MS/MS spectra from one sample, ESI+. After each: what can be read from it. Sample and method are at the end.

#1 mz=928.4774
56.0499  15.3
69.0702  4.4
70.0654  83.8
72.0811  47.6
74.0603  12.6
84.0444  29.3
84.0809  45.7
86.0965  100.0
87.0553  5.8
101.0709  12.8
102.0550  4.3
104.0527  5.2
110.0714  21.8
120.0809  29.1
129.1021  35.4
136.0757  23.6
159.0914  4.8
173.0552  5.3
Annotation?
Fragments with one fitting formula: 173.0552 C6H9N2O4+, 136.0757 C8H10NO+, 129.1021 C6H13N2O+, 120.0809 C8H10N+, 110.0714 C5H8N3+, 101.0709 C4H9N2O+, 87.0553 C3H7N2O+, 86.0965 C5H12N+, 84.0809 C5H10N+, 84.0444 C4H6NO+, 74.0603 C3H8NO+, 72.0811 C4H10N+, 70.0654 C4H8N+, 56.0499 C3H6N+. Possible markers: 136.0757 (tyrosine immonium), 120.0809 (phenylalanine immonium), 110.0714 (histidine immonium). It comes off at 4.3 min.

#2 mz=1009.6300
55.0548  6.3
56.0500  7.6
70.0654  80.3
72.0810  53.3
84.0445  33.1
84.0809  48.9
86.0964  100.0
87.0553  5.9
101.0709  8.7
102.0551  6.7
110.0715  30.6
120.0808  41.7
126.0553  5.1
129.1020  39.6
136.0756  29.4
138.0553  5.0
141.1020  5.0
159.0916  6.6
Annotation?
Fragments with one fitting formula: 159.0916 C10H11N2+, 136.0756 C8H10NO+, 129.1020 C6H13N2O+, 126.0553 C6H8NO2+, 120.0808 C8H10N+, 110.0715 C5H8N3+, 102.0551 C4H8NO2+, 101.0709 C4H9N2O+, 87.0553 C3H7N2O+, 86.0964 C5H12N+, 84.0809 C5H10N+, 84.0445 C4H6NO+, 72.0810 C4H10N+, 70.0654 C4H8N+, 56.0500 C3H6N+, 55.0548 C4H7+. Possible markers: 136.0756 (tyrosine immonium), 120.0808 (phenylalanine immonium), 110.0715 (histidine immonium). It comes off at 5.4 min.

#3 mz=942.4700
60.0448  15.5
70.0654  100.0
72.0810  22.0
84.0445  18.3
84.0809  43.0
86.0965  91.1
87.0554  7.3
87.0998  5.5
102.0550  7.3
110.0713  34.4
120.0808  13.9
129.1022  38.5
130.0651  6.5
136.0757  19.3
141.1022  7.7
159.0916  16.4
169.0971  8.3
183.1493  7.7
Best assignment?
Fragments with one fitting formula: 169.0971 C8H13N2O2+, 159.0916 C10H11N2+, 141.1022 C7H13N2O+, 136.0757 C8H10NO+, 130.0651 C9H8N+, 129.1022 C6H13N2O+, 120.0808 C8H10N+, 110.0713 C5H8N3+, 102.0550 C4H8NO2+, 87.0554 C3H7N2O+, 86.0965 C5H12N+, 84.0809 C5H10N+, 84.0445 C4H6NO+, 72.0810 C4H10N+, 70.0654 C4H8N+, 60.0448 C2H6NO+. Possible markers: 159.0916 (tryptophan immonium), 136.0757 (tyrosine immonium), 110.0713 (histidine immonium). It comes off at 4.5 min.

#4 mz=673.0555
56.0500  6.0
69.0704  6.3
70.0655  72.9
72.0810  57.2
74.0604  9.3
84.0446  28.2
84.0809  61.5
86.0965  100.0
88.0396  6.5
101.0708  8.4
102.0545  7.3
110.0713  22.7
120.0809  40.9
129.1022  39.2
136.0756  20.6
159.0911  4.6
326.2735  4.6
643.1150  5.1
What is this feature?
Fragments with one fitting formula: 136.0756 C8H10NO+, 129.1022 C6H13N2O+, 120.0809 C8H10N+, 110.0713 C5H8N3+, 102.0545 C4H8NO2+, 101.0708 C4H9N2O+, 88.0396 C3H6NO2+, 86.0965 C5H12N+, 84.0809 C5H10N+, 84.0446 C4H6NO+, 74.0604 C3H8NO+, 72.0810 C4H10N+, 70.0655 C4H8N+, 69.0704 C5H9+, 56.0500 C3H6N+. Possible markers: 136.0756 (tyrosine immonium), 120.0809 (phenylalanine immonium), 110.0713 (histidine immonium). It comes off at 4.2 min.

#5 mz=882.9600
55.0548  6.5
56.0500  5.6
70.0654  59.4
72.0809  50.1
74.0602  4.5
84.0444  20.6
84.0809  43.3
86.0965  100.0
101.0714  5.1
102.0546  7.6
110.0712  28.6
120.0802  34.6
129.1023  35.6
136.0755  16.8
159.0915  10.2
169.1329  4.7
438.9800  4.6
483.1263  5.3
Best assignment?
Fragments with one fitting formula: 159.0915 C10H11N2+, 136.0755 C8H10NO+, 129.1023 C6H13N2O+, 120.0802 C8H10N+, 110.0712 C5H8N3+, 102.0546 C4H8NO2+, 101.0714 C4H9N2O+, 86.0965 C5H12N+, 84.0809 C5H10N+, 84.0444 C4H6NO+, 72.0809 C4H10N+, 70.0654 C4H8N+, 56.0500 C3H6N+, 55.0548 C4H7+. Possible markers: 136.0755 (tyrosine immonium), 120.0802 (phenylalanine immonium), 110.0712 (histidine immonium). It comes off at 5.9 min.

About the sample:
Source: Mus musculus
Instrument: Q Exactive
Method: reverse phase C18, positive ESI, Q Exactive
Extract: methanol-water (1:1)
Material: caecum
Study: ABX 3D Mouse Plates 1-16
